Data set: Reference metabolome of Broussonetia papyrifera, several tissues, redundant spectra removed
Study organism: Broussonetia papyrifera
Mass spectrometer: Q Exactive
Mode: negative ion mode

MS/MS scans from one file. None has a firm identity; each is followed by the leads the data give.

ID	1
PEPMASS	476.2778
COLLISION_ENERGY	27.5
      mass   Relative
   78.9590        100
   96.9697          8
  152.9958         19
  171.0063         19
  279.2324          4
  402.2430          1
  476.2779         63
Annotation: Likely GP-NAE 18:2, CCCCCC=CCC=CCCCCCCCC(=O)NCCOP(=O)(O)OCC(O)CO or a close isomer (C23H44NO7P, [M-H]-). Estimated probability 0.78.
Chance of each structure for C23H44NO7P [M-H]-: GP-NAE 18:2, CCCCCC=CCC=CCCCCCCCC(=O)NCCOP(=O)(O)OCC(O)CO, p=78% | not listed, p=22%
Assigned peaks: m/z 476.2779 C23H43NO7P- precursor | m/z 171.0063 C3H8O6P- | m/z 152.9958 C3H6O5P- | m/z 96.9697 H2O4P- | m/z 78.9590 O3P-

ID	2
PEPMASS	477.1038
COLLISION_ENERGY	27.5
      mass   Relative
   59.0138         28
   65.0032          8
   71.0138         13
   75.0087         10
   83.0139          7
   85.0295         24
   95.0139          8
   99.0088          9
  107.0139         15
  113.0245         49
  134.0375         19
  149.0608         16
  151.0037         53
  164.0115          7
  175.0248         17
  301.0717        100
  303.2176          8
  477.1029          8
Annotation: Composition C22H21O12-; not identified further. Estimated probability 1.00.
Assigned peaks: m/z 477.1029 C22H21O12- precursor | m/z 175.0248 C6H7O6- | m/z 149.0608 C9H9O2- | m/z 134.0375 C8H6O2-• | m/z 113.0245 C5H5O3- | m/z 99.0088 C4H3O3- | m/z 95.0139 C5H3O2- | m/z 85.0295 C4H5O2- | m/z 83.0139 C4H3O2- | m/z 75.0087 C2H3O3- | m/z 71.0138 C3H3O2- | m/z 65.0032 C4HO- | m/z 59.0138 C2H3O2-

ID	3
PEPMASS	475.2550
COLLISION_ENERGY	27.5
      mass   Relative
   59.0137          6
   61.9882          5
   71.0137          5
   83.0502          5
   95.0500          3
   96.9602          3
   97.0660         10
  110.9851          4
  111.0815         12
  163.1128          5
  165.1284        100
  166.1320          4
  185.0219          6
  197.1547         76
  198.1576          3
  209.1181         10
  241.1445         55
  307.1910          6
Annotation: Ion formula probably C23H39O10-. Estimated probability 0.71.
Assigned peaks: m/z 241.1445 C13H21O4- | m/z 209.1181 C12H17O3- | m/z 197.1547 C12H21O2- | m/z 165.1284 C11H17O- | m/z 163.1128 C11H15O- | m/z 111.0815 C7H11O- | m/z 97.0660 C6H9O- | m/z 83.0502 C5H7O- | m/z 71.0137 C3H3O2- | m/z 59.0137 C2H3O2-

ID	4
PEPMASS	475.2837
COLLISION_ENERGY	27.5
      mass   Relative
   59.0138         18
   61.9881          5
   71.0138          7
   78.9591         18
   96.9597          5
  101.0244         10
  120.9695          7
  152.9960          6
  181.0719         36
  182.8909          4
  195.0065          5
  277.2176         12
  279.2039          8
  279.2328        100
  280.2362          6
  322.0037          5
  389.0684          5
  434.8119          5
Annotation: By mass alone: 101.0244 C4H5O3-, 71.0138 C3H3O2-, 59.0138 C2H3O2-.

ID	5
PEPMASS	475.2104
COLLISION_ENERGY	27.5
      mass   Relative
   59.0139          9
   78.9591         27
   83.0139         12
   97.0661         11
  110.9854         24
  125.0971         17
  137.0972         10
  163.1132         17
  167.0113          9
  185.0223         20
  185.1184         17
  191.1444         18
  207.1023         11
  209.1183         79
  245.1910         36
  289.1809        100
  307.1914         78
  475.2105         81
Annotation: Likely formula C22H37O9P ([M-H]-, ion C22H36O9P-). Estimated probability 0.75.
Assigned peaks: m/z 475.2105 C22H36O9P- precursor | m/z 289.1809 C18H25O3- | m/z 245.1910 C17H25O- | m/z 209.1183 C12H17O3- | m/z 191.1444 C13H19O- | m/z 185.1184 C10H17O3- | m/z 185.0223 C4H10O6P- | m/z 167.0113 C4H8O5P- | m/z 163.1132 C11H15O- | m/z 137.0972 C9H13O- | m/z 125.0971 C8H13O- | m/z 110.9854 CH4O4P- | m/z 97.0661 C6H9O- | m/z 83.0139 C4H3O2- | m/z 78.9591 O3P- | m/z 59.0139 C2H3O2-

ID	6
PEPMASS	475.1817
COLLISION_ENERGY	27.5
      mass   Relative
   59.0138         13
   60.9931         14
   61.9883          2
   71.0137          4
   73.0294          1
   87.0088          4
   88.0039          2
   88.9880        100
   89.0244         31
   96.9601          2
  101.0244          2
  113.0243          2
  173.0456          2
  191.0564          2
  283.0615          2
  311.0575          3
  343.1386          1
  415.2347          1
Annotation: By mass alone: 89.0244 C3H5O3-, 59.0138 C2H3O2-.

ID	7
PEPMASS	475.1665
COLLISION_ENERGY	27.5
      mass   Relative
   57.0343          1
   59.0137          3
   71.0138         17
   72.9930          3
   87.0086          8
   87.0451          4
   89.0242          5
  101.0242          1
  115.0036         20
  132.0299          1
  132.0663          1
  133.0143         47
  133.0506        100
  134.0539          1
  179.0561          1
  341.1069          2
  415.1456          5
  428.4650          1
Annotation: By mass alone: 115.0036 C4H3O4-, 87.0086 C3H3O3-, 71.0138 C3H3O2-.

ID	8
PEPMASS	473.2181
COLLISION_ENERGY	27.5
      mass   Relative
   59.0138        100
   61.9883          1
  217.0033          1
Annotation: Likely formula C26H34O8 ([M-H]-, ion C26H33O8-). Estimated probability 0.71.
Chance of each structure for C24H30O6 [M+CH3COO]-: CC(=O)OCC(=O)C1(O)C(C)CC2C3CCC4=CC(=O)C=CC4(C)C3C(=O)CC21C, p=14% | not listed, p=86%
Assigned peaks: m/z 59.0138 C2H3O2-
